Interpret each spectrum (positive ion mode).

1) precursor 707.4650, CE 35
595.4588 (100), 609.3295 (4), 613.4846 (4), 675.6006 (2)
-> Ion formula probably C38H69NaO8P+. Another ion of the same compound would help confirm this. tR 41.7 min.

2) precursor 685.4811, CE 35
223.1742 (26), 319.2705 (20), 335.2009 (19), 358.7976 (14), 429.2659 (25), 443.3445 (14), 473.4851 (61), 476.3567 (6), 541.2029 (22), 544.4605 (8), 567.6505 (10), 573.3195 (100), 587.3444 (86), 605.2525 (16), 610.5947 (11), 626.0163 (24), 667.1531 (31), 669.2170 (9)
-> Ion formula probably C38H70O8P+. A better scan would help confirm this. Much of the strong signal is not assigned to this ion. tR 41.8 min.

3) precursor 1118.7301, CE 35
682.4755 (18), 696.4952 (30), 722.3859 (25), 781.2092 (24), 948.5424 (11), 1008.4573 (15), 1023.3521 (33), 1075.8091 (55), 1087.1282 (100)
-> Ion formula probably C60H96N9O11+. Another ion of the same compound would help confirm this. Much of the strong signal is not assigned to this ion. tR 41.8 min.

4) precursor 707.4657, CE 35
301.1198 (2), 469.2859 (5), 503.3726 (3), 521.5079 (2), 539.5325 (2), 595.4599 (100), 609.4859 (9, C38H66NaO4+), 613.4487 (6), 689.4219 (3)
-> Tentatively the lipid PA 35:3 (C38H69O8P, [M+Na]+). Another ion of the same compound would help confirm this. tR 41.8 min.

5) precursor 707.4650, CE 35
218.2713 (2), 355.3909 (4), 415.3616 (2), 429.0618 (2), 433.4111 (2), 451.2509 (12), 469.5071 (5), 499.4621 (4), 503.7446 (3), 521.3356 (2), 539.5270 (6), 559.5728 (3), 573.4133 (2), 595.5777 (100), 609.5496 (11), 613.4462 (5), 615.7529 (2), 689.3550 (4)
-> Ion formula probably C38H69NaO8P+. Another ion of the same compound would help confirm this. Much of the strong signal is not assigned to this ion. tR 41.8 min.

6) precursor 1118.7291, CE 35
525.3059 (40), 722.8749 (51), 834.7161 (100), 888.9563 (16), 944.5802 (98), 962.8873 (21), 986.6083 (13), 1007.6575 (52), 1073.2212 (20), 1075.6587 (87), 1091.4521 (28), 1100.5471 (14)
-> Ion formula probably C60H96N9O11+. Another ion of the same compound would help confirm this. tR 41.8 min.

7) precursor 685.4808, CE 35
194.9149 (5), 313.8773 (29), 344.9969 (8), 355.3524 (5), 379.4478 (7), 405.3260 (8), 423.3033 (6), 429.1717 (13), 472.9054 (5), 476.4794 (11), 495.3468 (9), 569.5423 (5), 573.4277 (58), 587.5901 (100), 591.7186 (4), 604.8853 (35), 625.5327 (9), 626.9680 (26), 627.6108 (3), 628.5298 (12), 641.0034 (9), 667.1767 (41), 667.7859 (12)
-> Ion formula probably C38H70O8P+. A better scan would help confirm this. Much of the strong signal is not assigned to this ion. tR 41.8 min.

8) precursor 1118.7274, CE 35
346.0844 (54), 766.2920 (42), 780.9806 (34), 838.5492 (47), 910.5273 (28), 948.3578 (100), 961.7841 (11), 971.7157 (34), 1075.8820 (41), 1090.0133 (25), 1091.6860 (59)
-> Ion formula probably C60H96N9O11+. Another ion of the same compound would help confirm this. Much of the strong signal is not assigned to this ion. tR 41.8 min.

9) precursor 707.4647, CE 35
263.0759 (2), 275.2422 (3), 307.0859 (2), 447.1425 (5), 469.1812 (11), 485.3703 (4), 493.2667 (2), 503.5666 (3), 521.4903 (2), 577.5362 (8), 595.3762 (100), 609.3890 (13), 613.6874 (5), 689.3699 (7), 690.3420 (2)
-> Tentatively the lipid PA 35:3 (C38H69O8P, [M+Na]+). Another ion of the same compound would help confirm this. tR 41.8 min.

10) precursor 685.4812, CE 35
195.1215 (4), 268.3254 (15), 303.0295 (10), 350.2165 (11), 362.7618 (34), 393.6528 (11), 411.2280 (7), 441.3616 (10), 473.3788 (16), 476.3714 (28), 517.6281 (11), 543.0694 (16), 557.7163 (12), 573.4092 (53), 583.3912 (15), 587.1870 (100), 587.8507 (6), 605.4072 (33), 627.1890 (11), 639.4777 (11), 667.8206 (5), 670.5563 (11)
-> Ion formula probably C38H70O8P+. A better scan would help confirm this. Much of the strong signal is not assigned to this ion. tR 41.9 min.

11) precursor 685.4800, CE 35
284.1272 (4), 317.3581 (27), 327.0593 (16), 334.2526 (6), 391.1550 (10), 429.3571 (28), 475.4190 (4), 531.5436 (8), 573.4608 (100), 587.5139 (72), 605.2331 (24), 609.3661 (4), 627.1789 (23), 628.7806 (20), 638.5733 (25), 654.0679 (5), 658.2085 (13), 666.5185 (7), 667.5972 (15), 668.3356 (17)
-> Ion formula probably C38H70O8P+. A better scan would help confirm this. Much of the strong signal is not assigned to this ion. tR 41.9 min.

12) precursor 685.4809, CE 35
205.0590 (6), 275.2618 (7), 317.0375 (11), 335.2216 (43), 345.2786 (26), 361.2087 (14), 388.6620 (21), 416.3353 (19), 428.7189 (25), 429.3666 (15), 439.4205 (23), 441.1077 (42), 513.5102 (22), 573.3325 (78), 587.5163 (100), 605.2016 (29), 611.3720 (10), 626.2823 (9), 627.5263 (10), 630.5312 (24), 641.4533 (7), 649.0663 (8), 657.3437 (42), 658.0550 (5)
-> Ion formula probably C38H70O8P+. A better scan would help confirm this. Much of the strong signal is not assigned to this ion. tR 41.9 min.

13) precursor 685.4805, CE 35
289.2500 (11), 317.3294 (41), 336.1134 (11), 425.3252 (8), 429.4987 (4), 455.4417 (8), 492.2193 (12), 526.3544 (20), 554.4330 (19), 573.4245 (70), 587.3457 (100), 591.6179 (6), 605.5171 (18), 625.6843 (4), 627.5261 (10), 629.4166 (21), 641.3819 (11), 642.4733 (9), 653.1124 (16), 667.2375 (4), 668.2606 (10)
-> Ion formula probably C38H70O8P+. A better scan would help confirm this. Much of the strong signal is not assigned to this ion. tR 42.0 min.

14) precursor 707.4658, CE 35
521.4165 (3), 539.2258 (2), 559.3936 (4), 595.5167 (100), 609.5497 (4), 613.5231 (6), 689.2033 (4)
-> Ion formula probably C38H69NaO8P+. Another ion of the same compound would help confirm this. Much of the strong signal is not assigned to this ion. tR 42.0 min.

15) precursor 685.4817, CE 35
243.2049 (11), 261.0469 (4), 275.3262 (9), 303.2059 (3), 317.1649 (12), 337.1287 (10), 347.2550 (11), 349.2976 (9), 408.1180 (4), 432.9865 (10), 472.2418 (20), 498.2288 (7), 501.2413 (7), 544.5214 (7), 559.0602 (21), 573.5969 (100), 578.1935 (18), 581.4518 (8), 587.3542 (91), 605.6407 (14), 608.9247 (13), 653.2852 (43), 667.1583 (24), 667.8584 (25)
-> Ion formula probably C38H70O8P+. A better scan would help confirm this. Much of the strong signal is not assigned to this ion. tR 42.1 min.

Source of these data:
Species named by the depositors: Brassica oleracea var. capitata
MS platform: LTQ-FT (Thermo Fisher Scientific)
Sample: tissue: leaf; organism: Brassica oleracea var. capitata; cultivar: K7-705
Project: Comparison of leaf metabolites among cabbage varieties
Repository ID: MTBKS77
